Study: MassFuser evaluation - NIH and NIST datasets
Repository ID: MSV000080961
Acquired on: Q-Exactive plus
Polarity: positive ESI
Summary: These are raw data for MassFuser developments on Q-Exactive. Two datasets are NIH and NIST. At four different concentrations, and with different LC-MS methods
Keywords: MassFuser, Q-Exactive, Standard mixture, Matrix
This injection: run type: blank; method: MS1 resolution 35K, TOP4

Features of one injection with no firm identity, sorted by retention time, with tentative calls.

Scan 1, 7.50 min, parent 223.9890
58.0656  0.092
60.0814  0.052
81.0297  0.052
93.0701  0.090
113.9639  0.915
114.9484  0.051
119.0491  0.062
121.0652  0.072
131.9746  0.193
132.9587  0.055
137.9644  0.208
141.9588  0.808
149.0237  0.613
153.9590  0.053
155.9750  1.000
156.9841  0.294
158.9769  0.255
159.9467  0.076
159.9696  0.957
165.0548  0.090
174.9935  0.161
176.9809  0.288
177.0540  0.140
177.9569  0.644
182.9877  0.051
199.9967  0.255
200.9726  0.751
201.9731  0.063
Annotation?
Likely inorganic or metal-containing ion. Confidence 0.80.

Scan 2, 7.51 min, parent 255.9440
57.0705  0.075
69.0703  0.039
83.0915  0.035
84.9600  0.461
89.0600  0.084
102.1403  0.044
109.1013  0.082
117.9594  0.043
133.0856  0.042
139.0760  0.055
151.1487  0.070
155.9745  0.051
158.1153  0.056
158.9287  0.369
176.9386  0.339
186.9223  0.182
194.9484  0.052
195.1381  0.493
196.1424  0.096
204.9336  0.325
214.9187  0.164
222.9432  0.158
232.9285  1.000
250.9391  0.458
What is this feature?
Likely inorganic or metal-containing ion. Confidence 0.80.

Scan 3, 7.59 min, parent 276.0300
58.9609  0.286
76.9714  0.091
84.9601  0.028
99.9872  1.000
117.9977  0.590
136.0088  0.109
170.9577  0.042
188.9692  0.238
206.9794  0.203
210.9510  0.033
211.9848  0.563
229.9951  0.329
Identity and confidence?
Likely inorganic or metal-containing ion. Confidence 0.80.

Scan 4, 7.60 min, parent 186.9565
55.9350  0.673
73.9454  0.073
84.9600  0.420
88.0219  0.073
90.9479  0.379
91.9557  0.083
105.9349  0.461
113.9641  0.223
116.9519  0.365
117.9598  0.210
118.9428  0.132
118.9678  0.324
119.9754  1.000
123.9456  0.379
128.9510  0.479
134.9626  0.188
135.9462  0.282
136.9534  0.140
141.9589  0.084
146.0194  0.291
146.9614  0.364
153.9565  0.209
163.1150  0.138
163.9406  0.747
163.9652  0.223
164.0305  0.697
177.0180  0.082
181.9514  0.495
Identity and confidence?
Likely inorganic or metal-containing ion. Confidence 0.80.

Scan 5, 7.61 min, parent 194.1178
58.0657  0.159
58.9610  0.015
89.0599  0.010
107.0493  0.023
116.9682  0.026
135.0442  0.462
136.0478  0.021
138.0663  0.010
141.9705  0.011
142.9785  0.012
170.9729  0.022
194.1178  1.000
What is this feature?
Tentatively (4-carboxyphenyl)methyl-trimethylazanium, C[N+](C)(C)Cc1ccc(C(=O)O)cc1 (C11H16NO2, [M]+). Confidence 0.57.
Annotated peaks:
  58.0657: C3H8N+ (C8H8O2 lost)
  107.0493: C7H7O+ (C4H9NO lost)
  135.0442: C8H7O2+ (C3H9N lost)
  194.1178: precursor
Structure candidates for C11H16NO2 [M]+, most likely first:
  57% (4-carboxyphenyl)methyl-trimethylazanium, C[N+](C)(C)Cc1ccc(C(=O)O)cc1
  6% (3-carboxyphenyl)methyl-trimethylazanium, C[N+](C)(C)Cc1cccc(C(=O)O)c1
  37% something else

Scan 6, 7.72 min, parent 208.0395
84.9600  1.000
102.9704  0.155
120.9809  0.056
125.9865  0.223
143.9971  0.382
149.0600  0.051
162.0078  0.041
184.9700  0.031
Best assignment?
Probably not a sample metabolite as such: calcium adduct ion, CaC7H10N3O2+. Confidence 0.80.

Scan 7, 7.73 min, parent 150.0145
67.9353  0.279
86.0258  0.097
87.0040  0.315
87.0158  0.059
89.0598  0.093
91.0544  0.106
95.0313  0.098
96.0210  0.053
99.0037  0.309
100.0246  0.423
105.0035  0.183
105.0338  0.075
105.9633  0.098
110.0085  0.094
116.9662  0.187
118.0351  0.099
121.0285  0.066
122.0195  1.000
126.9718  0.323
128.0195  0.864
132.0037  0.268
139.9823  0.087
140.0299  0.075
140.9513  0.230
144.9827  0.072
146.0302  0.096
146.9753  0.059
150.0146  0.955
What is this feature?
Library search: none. No confident formula. Losses from the precursor: H2O to 132.0037, CO to 122.0195.

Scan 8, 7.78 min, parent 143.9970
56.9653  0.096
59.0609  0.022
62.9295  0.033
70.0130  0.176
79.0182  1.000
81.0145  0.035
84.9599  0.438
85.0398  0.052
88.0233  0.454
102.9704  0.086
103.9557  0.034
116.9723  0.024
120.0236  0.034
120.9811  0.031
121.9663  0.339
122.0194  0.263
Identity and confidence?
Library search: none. No confident formula.

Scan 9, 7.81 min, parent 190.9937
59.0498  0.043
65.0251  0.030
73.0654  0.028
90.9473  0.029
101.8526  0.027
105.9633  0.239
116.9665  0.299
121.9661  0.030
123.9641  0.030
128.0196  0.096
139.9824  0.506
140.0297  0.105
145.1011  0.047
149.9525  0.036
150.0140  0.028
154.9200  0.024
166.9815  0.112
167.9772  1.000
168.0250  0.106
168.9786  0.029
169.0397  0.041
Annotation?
Likely inorganic or metal-containing ion. Confidence 0.80.

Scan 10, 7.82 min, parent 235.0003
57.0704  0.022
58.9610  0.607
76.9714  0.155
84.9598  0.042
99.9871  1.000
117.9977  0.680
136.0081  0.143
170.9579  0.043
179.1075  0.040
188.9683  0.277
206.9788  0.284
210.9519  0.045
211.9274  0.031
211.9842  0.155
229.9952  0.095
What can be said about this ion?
Likely inorganic or metal-containing ion. Confidence 0.80.

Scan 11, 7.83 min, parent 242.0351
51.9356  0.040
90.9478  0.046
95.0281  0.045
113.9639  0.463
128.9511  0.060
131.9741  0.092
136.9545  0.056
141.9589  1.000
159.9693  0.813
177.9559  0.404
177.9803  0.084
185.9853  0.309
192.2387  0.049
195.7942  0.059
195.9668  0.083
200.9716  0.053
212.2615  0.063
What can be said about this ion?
Likely inorganic or metal-containing ion. Confidence 0.80.

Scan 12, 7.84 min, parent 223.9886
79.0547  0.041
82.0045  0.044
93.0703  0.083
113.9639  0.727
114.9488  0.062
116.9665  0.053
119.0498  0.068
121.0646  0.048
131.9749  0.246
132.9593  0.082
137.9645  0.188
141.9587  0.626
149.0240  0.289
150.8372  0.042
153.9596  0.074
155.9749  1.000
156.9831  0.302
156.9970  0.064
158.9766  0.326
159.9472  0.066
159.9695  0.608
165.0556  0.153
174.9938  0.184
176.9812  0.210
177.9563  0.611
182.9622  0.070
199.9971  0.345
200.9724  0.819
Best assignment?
Likely inorganic or metal-containing ion. Confidence 0.80.

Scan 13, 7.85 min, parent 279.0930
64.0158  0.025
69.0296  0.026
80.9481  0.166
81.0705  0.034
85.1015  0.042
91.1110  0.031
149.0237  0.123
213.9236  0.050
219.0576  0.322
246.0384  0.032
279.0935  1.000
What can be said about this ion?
The ion is C18H16OP+.

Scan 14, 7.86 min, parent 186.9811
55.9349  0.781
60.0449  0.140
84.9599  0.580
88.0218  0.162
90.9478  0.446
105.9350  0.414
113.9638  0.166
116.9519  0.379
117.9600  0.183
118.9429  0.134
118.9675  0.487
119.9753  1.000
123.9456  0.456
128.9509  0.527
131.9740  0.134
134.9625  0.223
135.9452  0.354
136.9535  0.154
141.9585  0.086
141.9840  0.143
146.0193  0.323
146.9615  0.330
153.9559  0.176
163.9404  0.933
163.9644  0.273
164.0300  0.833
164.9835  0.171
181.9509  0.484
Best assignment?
Likely inorganic or metal-containing ion. Confidence 0.80.

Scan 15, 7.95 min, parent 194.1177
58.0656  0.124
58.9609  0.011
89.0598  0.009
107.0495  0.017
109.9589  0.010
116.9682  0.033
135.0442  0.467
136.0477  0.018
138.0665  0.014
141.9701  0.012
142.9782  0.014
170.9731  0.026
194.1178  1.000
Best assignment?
Tentatively (4-carboxyphenyl)methyl-trimethylazanium, C[N+](C)(C)Cc1ccc(C(=O)O)cc1 (C11H16NO2, [M]+). Confidence 0.56.
Annotated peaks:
  58.0656: C3H8N+ (C8H8O2 lost)
  135.0442: C8H7O2+ (C3H9N lost)
  194.1178: precursor
Structure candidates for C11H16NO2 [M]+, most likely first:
  56% (4-carboxyphenyl)methyl-trimethylazanium, C[N+](C)(C)Cc1ccc(C(=O)O)cc1
  6% (3-carboxyphenyl)methyl-trimethylazanium, C[N+](C)(C)Cc1cccc(C(=O)O)c1
  38% something else

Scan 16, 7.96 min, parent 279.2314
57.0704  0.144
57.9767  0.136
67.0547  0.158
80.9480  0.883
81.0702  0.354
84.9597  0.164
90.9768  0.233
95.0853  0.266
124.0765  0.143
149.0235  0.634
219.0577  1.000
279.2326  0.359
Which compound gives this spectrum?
The ion is C18H31O2+.

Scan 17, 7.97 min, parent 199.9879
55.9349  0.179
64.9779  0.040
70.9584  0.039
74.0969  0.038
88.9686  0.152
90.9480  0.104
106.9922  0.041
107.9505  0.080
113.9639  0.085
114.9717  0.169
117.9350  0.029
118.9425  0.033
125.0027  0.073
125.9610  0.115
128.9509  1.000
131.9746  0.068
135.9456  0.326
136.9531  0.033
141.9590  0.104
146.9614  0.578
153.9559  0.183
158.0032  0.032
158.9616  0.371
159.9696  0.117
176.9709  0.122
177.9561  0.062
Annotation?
Likely inorganic or metal-containing ion. Confidence 0.80.

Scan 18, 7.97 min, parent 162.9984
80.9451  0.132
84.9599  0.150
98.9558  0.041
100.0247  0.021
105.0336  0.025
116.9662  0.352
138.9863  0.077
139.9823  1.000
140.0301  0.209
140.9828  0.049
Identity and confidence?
Likely inorganic or metal-containing ion. Confidence 0.80.

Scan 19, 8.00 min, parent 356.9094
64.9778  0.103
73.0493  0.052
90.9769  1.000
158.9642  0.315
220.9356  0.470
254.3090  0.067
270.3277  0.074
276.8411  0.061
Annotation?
Likely inorganic or metal-containing ion. Confidence 0.80.
